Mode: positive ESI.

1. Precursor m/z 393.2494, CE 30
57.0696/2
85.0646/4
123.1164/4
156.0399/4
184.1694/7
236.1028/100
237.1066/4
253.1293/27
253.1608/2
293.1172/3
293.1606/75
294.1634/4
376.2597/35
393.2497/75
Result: Ion C20H33N4O4+, likely [M+H]+ of C20H32N4O4; structure open. (p = 0.88). It comes off at 0.8 min.
Peak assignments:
- m/z 393.2497 precursor
- m/z 293.1606 C14H21N4O3+ loss of C6H12O
- m/z 253.1293 C11H17N4O3+ loss of C9H16O
- m/z 236.1028 C11H14N3O3+ loss of C9H19NO
- m/z 184.1694 C11H22NO+
- m/z 123.1164 C9H15+
- m/z 85.0646 C5H9O+

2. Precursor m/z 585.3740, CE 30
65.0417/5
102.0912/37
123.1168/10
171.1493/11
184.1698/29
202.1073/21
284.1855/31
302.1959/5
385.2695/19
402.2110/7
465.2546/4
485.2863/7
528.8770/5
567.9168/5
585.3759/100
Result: Tentative composition C30H53N2O9+. (p = 0.69). It comes off at 0.8 min.
Peak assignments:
- m/z 585.3759 precursor
- m/z 485.2863 C24H41N2O8+ loss of C6H12O
- m/z 402.2110 C19H32NO8+ loss of C11H21NO
- m/z 385.2695 C20H37N2O5+
- m/z 302.1959 C15H28NO5+
- m/z 284.1855 C15H26NO4+
- m/z 202.1073 C9H16NO4+
- m/z 184.1698 C11H22NO+
- m/z 171.1493 C9H19N2O+
- m/z 123.1168 C9H15+
- m/z 102.0912 C5H12NO+
Candidates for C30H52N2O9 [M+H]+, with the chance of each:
- CC1(C)CC(OC(=O)CCC(=O)OC2CC(C)(C)N(CCOC(=O)CCC(=O)O)C(C)(C)C2)CC(C)(C)N1CCO (in silico) 0.10
- something else 0.90

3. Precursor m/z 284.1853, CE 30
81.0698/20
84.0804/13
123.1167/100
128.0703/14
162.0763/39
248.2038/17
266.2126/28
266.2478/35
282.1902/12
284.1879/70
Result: Tentative composition C15H26NO4+. This scan alone may not settle the call. (p = 0.83) The spectrum may be mixed. It comes off at 0.8 min.
Peak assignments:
- m/z 284.1879 precursor
- m/z 162.0763 C6H12NO4+ loss of C9H14
- m/z 128.0703 C6H10NO2+ loss of C9H16O2
- m/z 123.1167 C9H15+ loss of C6H11NO4
- m/z 84.0804 C5H10N+
- m/z 81.0698 C6H9+

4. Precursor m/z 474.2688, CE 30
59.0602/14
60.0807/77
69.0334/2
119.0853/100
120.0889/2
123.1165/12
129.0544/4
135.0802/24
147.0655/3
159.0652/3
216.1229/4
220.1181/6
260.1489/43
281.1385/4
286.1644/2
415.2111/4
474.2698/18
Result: Formula candidates: C23H40NO9+ (84% of fragment height). Small ions: 135.0802 C9H11O+, 123.1165 C9H15+, 119.0853 C9H11+, 60.0807 C3H10N+, 59.0602 C2H7N2+. The spectrum may be mixed. It comes off at 0.8 min.

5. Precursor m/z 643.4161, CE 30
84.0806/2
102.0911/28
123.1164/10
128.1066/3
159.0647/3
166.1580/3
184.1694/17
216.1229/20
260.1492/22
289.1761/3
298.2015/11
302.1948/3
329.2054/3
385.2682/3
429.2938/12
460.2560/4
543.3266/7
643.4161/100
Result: Small ions: 159.0647 C7H11O4+, 128.1066 C7H14NO+, 123.1164 C9H15+, 102.0911 C5H12NO+, 84.0806 C5H10N+. It comes off at 0.8 min.

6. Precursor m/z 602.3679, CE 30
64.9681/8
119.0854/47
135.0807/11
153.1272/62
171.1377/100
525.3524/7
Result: Formula candidates: C34H52NO8+ (84% of fragment height). If right, neutral C34H51NO8, [M+H]+. Assuming C34H52NO8+: main product ions: 171.1377 C10H19O2+, 153.1272 C10H17O+, 135.0807 C9H11O+, 119.0854 C9H11+. It comes off at 0.8 min.

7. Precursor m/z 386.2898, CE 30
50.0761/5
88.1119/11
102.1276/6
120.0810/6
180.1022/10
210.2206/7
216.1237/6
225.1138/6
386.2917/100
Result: Tentative composition C21H40NO5+. (p = 0.54). It comes off at 0.8 min.
Peak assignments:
- m/z 386.2917 precursor
- m/z 210.2206 C14H28N+ loss of C7H12O5
- m/z 180.1022 C10H14NO2+
- m/z 120.0810 C8H10N+
- m/z 102.1276 C6H16N+
- m/z 88.1119 C5H14N+

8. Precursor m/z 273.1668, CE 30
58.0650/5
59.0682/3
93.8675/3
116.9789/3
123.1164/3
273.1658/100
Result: Composition C12H26NaO5+; not identified further. Another ion of the same compound would help confirm this. It comes off at 0.8 min.

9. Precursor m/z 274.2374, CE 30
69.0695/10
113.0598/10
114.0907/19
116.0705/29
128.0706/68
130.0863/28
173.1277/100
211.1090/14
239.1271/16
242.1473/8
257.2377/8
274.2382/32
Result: Tentative composition C15H32NO3+. This scan alone may not settle the call. (p = 0.72) The spectrum may be mixed. It comes off at 0.8 min.
Peak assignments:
- m/z 274.2382 precursor
- m/z 130.0863 C6H12NO2+ loss of C9H20O
- m/z 128.0706 C6H10NO2+ loss of C9H22O
- m/z 116.0705 C5H10NO2+ loss of C10H22O
- m/z 114.0907 C6H12NO+ loss of C9H20O2
- m/z 113.0598 C6H9O2+ loss of C9H23NO
- m/z 69.0695 C5H9+

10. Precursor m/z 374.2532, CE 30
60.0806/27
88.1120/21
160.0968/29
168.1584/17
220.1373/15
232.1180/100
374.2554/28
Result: Tentative composition C19H36NO6+. This scan alone may not settle the call. (p = 0.71). It comes off at 0.8 min.
Peak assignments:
- m/z 374.2554 precursor
- m/z 232.1180 C10H18NO5+ loss of C9H18O
- m/z 160.0968 C7H14NO3+
- m/z 88.1120 C5H14N+
- m/z 60.0806 C3H10N+
Candidates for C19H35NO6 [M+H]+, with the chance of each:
- Dodecanedioylcarnitine, C[N+](C)(C)C(CCC(=O)[O-])OC(=O)CCCCCCCCCCC(=O)O 0.11
- something else 0.89

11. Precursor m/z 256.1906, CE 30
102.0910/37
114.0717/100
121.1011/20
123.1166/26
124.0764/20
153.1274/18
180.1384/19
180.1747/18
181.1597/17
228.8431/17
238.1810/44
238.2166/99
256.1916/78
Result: Tentative composition C14H26NO3+. This scan alone may not settle the call. The spectrum may be mixed. It comes off at 0.8 min.

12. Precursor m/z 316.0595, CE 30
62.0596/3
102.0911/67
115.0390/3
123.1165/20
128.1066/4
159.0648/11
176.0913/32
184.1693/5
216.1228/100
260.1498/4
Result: Small ions: 159.0648 C7H11O4+, 102.0911 C5H12NO+. The spectrum may be mixed. It comes off at 0.8 min.

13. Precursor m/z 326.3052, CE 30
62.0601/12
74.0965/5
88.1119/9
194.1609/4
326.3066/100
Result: Likely the lipid NAE 18:1 (C20H39NO2, [M+H]+). (p = 0.71). It comes off at 0.8 min.
Peak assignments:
- m/z 326.3066 precursor
- m/z 88.1119 C5H14N+
- m/z 74.0965 C4H12N+
- m/z 62.0601 C2H8NO+

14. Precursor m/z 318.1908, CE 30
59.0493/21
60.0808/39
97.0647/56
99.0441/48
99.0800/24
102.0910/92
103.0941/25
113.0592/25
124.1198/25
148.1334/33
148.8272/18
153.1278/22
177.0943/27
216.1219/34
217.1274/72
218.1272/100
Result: Composition C15H28NO6+; not identified further. This scan alone may not settle the call. (p = 0.97) The spectrum may be mixed. It comes off at 0.8 min.
Peak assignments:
- m/z 216.1219 C10H18NO4+ loss of C5H10O2
- m/z 153.1278 C10H17O+ loss of C5H11NO5
- m/z 113.0592 C6H9O2+
- m/z 99.0800 C6H11O+
- m/z 99.0441 C5H7O2+
- m/z 97.0647 C6H9O+
- m/z 59.0493 C3H7O+

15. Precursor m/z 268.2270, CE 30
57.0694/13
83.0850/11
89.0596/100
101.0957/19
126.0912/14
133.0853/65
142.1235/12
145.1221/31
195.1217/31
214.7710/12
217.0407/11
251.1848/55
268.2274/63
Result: Composition C16H30NO2+; not identified further. This scan alone may not settle the call. (p = 0.98) The spectrum may be mixed. It comes off at 0.8 min.
Peak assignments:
- m/z 268.2274 precursor
- m/z 145.1221 C8H17O2+ loss of C8H13N
- m/z 126.0912 C7H12NO+ loss of C9H18O
- m/z 101.0957 C6H13O+ loss of C10H17NO
- m/z 83.0850 C6H11+ loss of C10H19NO2
- m/z 57.0694 C4H9+

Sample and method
Sample origin: Caenorhabditis elegans
Mass spectrometer: Thermo Orbitrap ID-X Tribrid
Study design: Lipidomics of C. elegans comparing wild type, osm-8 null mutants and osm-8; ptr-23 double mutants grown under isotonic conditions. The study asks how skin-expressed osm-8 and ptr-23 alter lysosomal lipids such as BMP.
Sample metadata: time: day 1 adult; medium: NGM plates with OP50, 51 mM NaCl; material: whole worms (day 1 adults); genotype: osm-8(dr170) mutant; method: positive mode lipidomics, C18
Data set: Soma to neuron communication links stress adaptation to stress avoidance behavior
